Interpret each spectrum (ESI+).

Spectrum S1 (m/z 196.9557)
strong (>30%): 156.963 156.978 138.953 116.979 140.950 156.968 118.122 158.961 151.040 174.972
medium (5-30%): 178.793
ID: Best ion formula, uncertain: C2H6NaO5S2+. Another ion of the same compound would help confirm this. Some main peaks are unassigned, so the spectrum may be mixed. RT 1.2 min.

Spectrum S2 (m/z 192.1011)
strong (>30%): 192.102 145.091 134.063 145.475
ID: Best ion formula, uncertain: C11H14NO2+. This scan alone may not settle the call. Some main peaks are unassigned, so the spectrum may be mixed. RT 3.3 min.

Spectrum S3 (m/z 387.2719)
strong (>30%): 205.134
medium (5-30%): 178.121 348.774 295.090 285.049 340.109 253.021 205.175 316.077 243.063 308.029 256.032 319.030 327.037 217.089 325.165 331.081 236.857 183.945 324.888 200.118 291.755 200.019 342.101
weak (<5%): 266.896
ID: Ion formula C20H36N4NaO2+; adduct and structure open. This scan alone may not settle the call. Some main peaks are unassigned, so the spectrum may be mixed. RT 4.0 min.

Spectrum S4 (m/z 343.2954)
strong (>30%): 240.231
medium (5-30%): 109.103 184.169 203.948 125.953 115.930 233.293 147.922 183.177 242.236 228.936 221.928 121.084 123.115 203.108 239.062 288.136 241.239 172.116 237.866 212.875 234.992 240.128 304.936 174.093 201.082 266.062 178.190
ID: Best ion formula, uncertain: C19H39N2O3+. Some main peaks are unassigned, so the spectrum may be mixed. RT 4.9 min.

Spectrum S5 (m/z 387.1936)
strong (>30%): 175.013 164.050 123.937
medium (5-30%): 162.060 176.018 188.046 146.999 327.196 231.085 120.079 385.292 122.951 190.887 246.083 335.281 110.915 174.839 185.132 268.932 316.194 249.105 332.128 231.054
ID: Best ion formula, uncertain: C21H27N2O5+. This scan alone may not settle the call. Some main peaks are unassigned, so the spectrum may be mixed. RT 5.3 min.

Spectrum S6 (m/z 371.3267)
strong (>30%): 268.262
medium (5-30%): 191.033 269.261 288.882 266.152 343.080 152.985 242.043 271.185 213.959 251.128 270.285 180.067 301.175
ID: Best ion formula, uncertain: C21H43N2O3+. Some main peaks are unassigned, so the spectrum may be mixed. RT 5.3 min.

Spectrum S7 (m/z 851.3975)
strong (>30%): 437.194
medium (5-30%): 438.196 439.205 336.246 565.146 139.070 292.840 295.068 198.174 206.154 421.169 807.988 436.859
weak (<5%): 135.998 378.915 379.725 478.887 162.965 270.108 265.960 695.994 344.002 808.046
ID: Best ion formula, uncertain: C48H60NaO12+. This scan alone may not settle the call. Estimated probability 0.77. RT 5.3 min.

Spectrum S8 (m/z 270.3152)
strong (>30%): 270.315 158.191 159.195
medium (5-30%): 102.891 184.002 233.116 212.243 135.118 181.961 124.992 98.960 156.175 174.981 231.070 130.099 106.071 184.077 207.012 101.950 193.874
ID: Best ion formula, uncertain: C18H40N+. Some main peaks are unassigned, so the spectrum may be mixed. RT 5.4 min.

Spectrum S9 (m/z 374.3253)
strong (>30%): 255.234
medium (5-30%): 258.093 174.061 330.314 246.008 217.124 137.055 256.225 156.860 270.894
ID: Formula candidates: C21H44NO4+, score 0.09. RT 5.4 min.

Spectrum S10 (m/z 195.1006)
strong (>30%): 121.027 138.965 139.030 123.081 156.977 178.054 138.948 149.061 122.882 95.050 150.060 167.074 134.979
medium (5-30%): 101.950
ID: Likely formula C11H14O3 ([M+H]+, ion C11H15O3+). Some main peaks are unassigned, so the spectrum may be mixed. RT 5.5 min.

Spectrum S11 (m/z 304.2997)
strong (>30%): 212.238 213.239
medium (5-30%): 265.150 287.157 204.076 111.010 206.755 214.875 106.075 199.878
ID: Best ion formula, uncertain: C21H38N+. Some main peaks are unassigned, so the spectrum may be mixed. RT 5.6 min.

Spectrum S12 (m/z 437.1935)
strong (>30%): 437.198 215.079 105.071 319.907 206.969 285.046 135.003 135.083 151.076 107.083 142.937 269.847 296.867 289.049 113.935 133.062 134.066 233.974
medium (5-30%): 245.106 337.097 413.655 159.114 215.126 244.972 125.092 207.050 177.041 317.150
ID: Best ion formula, uncertain: C24H30NaO6+. Another ion of the same compound would help confirm this. Some main peaks are unassigned, so the spectrum may be mixed. RT 5.6 min.

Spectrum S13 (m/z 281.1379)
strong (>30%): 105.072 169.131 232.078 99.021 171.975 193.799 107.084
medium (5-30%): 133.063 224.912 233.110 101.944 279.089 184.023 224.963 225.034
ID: Best ion formula, uncertain: C15H21O5+. This scan alone may not settle the call. Some main peaks are unassigned, so the spectrum may be mixed. RT 5.6 min.

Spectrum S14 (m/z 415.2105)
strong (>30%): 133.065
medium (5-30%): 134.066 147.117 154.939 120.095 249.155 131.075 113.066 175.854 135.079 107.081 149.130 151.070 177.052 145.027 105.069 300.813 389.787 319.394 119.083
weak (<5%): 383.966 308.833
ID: Best ion formula, uncertain: C24H31O6+. This scan alone may not settle the call. Estimated probability 0.85. RT 5.8 min.
Ranked candidates: Schizandrin, COc1cc2c(c(OC)c1OC)-c1c(cc(OC)c(OC)c1OC)CC(C)(O)C(C)C2 as [M+H-H2O]+, p=6% | CCc1ccc(C2OC3COC(c4ccc(CC)cc4)OC3C(C(O)CO)O2)cc1 as [M+H]+, p=4% | Dimethyldibenzylidene sorbitol, Cc1ccc(C2OC3COC(c4ccc(C)c(C)c4)OC3C(C(O)CO)O2)cc1C as [M+H]+, p=4% | something else, p=86%

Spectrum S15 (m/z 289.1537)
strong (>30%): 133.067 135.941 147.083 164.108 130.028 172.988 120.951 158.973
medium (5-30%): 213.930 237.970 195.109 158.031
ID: Best ion formula, uncertain: C12H27NaO4P+. Another ion of the same compound would help confirm this. Some main peaks are unassigned, so the spectrum may be mixed. RT 5.8 min.

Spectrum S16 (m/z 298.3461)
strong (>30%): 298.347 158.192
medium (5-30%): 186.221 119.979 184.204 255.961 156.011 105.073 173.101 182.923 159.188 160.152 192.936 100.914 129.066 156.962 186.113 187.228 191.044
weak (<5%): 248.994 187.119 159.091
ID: Best ion formula, uncertain: C20H44N+. RT 5.8 min.

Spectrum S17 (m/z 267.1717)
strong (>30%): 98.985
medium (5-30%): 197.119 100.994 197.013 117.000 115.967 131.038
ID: Likely formula C12H27O4P ([M+H]+, ion C12H28O4P+). Class: Organic phosphoric acids and derivatives. Estimated probability 0.88. RT 5.8 min.
Ranked candidates for C12H27O4P [M+H]+: Tributyl phosphate, CCCCOP(=O)(OCCCC)OCCCC, p=21% | something else, p=79%

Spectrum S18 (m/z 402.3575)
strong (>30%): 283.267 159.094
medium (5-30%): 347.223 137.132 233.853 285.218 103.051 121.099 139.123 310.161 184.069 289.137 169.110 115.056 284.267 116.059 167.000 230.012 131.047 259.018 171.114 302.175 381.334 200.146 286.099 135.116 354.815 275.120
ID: Best ion formula, uncertain: C23H48NO4+. This scan alone may not settle the call. Some main peaks are unassigned, so the spectrum may be mixed. RT 5.9 min.

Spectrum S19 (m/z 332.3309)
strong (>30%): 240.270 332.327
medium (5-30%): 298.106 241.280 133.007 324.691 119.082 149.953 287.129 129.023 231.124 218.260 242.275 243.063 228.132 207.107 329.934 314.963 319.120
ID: [M]+ of C23H42N: Benzyl-dimethyl-tetradecylammonium, CCCCCCCCCCCCCC[N+](C)(C)Cc1ccccc1, or an isomer much like it. Some main peaks are unassigned, so the spectrum may be mixed. RT 6.0 min.

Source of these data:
Instrument: maXis
Study design: Spectral library of NIH Natural Product Library compounds, each acquired as a single pure compound at 10 µM in methanol by LC-MS/MS. There is no biological comparison; the runs serve as reference spectra.
Method: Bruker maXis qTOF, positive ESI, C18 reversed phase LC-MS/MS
Run type: standard
Material: natural product library compound MLS000736760
Dataset: NIH Natural Products Library
Accession: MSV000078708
